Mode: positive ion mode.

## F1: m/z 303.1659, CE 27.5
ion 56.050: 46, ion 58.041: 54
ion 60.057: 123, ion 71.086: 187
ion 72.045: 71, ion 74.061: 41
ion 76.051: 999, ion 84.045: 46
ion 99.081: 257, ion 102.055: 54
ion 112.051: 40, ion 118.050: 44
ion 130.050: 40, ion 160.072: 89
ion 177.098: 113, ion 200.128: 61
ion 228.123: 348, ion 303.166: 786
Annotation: Small ions: 102.055 C4H8NO2+, 99.081 C6H11O+.

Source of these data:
Organism listed for the study: Astragalus membranaceus
Acquired on: Q Exactive
Data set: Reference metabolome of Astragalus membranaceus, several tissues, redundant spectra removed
